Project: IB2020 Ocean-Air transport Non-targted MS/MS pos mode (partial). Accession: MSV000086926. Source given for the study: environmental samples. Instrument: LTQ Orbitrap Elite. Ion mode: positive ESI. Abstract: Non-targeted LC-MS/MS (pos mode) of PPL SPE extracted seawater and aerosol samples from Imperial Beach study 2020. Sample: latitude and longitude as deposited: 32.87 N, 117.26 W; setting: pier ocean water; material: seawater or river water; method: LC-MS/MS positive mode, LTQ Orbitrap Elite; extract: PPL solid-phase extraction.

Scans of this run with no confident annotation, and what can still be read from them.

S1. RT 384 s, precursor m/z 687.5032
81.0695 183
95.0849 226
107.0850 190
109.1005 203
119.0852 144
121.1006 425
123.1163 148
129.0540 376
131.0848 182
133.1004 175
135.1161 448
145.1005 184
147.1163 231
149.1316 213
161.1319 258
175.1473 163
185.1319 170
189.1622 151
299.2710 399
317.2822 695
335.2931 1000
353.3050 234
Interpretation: Tentative formulas, best first: C38H71O10+ 0.87. The first would be C38H70O10 as [M+H]+. If C38H71O10+: main product ions: 335.2931 C22H39O2+, 317.2822 C22H37O+, 299.2710 C22H35+, 189.1622 C14H21+, 185.1319 C14H17+, 175.1473 C13H19+, 161.1319 C12H17+, 149.1316 C11H17+, 147.1163 C11H15+, 145.1005 C11H13+, 135.1161 C10H15+, 133.1004 C10H13+, 131.0848 C10H11+, 129.0540 C6H9O3+, 123.1163 C9H15+, 121.1006 C9H13+, 119.0852 C9H11+, 109.1005 C8H13+, 107.0850 C8H11+, 95.0849 C7H11+, 81.0695 C6H9+. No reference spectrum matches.

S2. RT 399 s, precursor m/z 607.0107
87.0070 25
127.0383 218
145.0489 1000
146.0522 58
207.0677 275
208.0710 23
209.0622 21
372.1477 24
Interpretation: By mass alone: 145.0489 C6H9O4+, 127.0383 C6H7O3+. Formula: undetermined. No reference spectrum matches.

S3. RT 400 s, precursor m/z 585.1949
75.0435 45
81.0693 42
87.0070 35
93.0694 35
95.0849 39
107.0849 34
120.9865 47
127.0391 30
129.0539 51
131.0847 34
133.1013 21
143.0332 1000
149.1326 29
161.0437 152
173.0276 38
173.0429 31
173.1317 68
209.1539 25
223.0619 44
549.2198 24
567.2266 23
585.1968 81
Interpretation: By mass alone: 173.1317 C13H17+, 161.0437 C6H9O5+, 143.0332 C6H7O4+, 129.0539 C6H9O3+. Formula: undetermined. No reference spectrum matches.

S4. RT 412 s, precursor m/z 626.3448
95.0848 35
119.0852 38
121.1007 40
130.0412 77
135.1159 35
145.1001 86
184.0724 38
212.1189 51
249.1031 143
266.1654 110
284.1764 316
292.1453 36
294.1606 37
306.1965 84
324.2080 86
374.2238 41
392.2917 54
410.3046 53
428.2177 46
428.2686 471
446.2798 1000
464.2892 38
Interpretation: Mass differences fit C6H12O6 to 446.2798. Tentative formulas, best first: C32H53NO9P+ 0.59. If C32H53NO9P+: assigned ions: 446.2798 C26H41NO3P+, 428.2177 C21H35NO6P+, 410.3046 C27H40NO2+, 392.2917 C27H38NO+, 145.1001 C11H13+. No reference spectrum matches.

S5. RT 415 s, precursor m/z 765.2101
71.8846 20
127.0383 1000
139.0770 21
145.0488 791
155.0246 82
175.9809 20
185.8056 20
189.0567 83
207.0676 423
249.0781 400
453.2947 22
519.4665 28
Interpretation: By mass alone: 145.0488 C6H9O4+, 127.0383 C6H7O3+. Formula: undetermined. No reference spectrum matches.

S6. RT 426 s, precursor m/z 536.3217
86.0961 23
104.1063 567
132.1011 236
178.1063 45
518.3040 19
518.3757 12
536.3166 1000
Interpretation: By mass alone: 132.1011 C6H14NO2+, 104.1063 C5H14NO+. Commonly read as 104.1063 (choline), though other structures fit. Tentative formulas, best first: C29H46NO8+ 0.65. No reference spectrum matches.

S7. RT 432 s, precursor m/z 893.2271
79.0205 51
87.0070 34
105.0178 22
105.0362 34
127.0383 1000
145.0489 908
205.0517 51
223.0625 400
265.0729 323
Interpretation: By mass alone: 145.0489 C6H9O4+, 127.0383 C6H7O3+. Formula: undetermined. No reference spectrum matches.

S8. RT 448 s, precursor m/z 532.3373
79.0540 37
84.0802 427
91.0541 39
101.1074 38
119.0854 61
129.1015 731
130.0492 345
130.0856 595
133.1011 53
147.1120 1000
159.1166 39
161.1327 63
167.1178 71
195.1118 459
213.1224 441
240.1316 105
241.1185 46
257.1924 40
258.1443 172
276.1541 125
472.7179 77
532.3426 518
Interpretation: By mass alone: 147.1120 C6H15N2O2+, 130.0856 C6H12NO2+, 130.0492 C5H8NO3+, 129.1015 C6H13N2O+, 119.0854 C9H11+, 84.0802 C5H10N+. Commonly read as 84.0802 (lysine or pipecolate immonium), though other structures fit. Formula: undetermined. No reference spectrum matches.

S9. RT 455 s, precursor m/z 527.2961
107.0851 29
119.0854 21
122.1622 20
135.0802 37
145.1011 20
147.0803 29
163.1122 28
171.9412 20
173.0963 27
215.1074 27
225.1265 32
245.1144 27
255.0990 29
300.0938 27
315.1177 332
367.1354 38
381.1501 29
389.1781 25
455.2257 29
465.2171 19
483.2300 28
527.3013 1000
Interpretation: By mass alone: 135.0802 C9H11O+, 119.0854 C9H11+, 107.0851 C8H11+. Formula: undetermined. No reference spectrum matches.

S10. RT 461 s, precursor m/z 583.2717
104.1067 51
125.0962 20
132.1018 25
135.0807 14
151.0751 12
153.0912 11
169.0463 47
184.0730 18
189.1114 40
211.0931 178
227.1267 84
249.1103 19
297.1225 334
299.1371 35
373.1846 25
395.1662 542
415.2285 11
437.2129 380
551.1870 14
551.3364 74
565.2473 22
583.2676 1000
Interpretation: Tentative composition C27H44NaO12+.
Peaks: 583.2676 precursor; 437.2129 C21H34NaO8+ (loss of C6H10O4); 395.1662 C18H28NaO8+ (loss of C9H16O4); 373.1846 C18H29O8+; 227.1267 C12H19O4+; 211.0931 C9H16NaO4+; 189.1114 C9H17O4+; 169.0463 C6H10NaO4+

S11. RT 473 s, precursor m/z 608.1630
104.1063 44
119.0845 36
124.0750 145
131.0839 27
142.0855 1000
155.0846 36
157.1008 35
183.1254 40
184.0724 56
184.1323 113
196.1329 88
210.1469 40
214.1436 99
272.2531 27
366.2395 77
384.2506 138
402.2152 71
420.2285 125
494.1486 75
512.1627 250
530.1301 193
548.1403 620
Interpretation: Mass differences fit C2H4O2 to 548.1403. By mass alone: 142.0855 C7H12NO2+, 124.0750 C7H10NO+. Formula: undetermined. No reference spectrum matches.

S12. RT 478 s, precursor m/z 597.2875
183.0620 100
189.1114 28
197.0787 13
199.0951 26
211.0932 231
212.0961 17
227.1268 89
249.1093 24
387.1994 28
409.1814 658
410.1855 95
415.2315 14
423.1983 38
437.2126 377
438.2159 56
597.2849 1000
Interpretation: Tentative composition C28H46NaO12+.
Peaks: 597.2849 precursor; 437.2126 C21H34NaO8+ (loss of C7H12O4); 423.1983 C22H31O8+ (loss of C6H15NaO4); 409.1814 C19H30NaO8+ (loss of C9H16O4); 387.1994 C19H31O8+; 227.1268 C12H19O4+; 211.0932 C9H16NaO4+; 189.1114 C9H17O4+; 183.0620 C7H12NaO4+

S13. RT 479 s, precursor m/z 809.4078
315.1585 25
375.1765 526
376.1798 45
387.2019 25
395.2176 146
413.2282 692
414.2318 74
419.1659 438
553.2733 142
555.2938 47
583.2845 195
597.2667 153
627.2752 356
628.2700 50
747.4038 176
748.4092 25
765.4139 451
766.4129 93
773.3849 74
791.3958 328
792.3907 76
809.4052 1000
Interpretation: Tentative composition C43H62NaO13+.
Peaks: 809.4052 precursor; 791.3958 C43H60NaO12+ (loss of H2O); 765.4139 C42H62NaO11+ (loss of CO2); 747.4038 C42H60NaO10+ (loss of CH2O3); 597.2667 C33H41O10+; 583.2845 C31H44NaO9+; 555.2938 C32H43O8+; 553.2733 C30H42NaO8+; 419.1659 C20H28NaO8+; 413.2282 C23H34NaO5+; 395.2176 C23H32NaO4+; 375.1765 C19H28NaO6+

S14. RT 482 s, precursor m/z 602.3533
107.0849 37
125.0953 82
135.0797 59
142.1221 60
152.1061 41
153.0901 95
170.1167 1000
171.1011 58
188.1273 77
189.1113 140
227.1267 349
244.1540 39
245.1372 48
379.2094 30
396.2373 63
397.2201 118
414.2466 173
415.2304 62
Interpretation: Tentative composition C30H52NO11+.
Peaks: 415.2304 C21H35O8+ (loss of C9H17NO3); 414.2466 C21H36NO7+ (loss of C9H16O4); 397.2201 C21H33O7+; 396.2373 C21H34NO6+; 245.1372 C12H21O5+; 227.1267 C12H19O4+; 189.1113 C9H17O4+; 188.1273 C9H18NO3+; 171.1011 C9H15O3+; 170.1167 C9H16NO2+; 153.0901 C9H13O2+; 152.1061 C9H14NO+; 142.1221 C8H16NO+; 135.0797 C9H11O+; 125.0953 C8H13O+

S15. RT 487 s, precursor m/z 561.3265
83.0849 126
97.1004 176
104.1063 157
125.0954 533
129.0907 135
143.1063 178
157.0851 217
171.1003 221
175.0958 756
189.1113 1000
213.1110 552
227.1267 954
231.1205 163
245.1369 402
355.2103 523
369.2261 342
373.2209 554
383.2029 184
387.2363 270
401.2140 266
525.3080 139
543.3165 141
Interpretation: Tentative composition C28H49O11+.
Peaks: 401.2140 C20H33O8+ (loss of C8H16O3); 387.2363 C20H35O7+ (loss of C8H14O4); 373.2209 C19H33O7+ (loss of C9H16O4); 369.2261 C20H33O6+ (loss of C8H16O5); 355.2103 C19H31O6+; 245.1369 C12H21O5+; 227.1267 C12H19O4+; 213.1110 C11H17O4+; 189.1113 C9H17O4+; 175.0958 C8H15O4+; 171.1003 C9H15O3+; 157.0851 C8H13O3+; 143.1063 C8H15O2+; 129.0907 C7H13O2+; 125.0954 C8H13O+; 97.1004 C7H13+; 83.0849 C6H11+
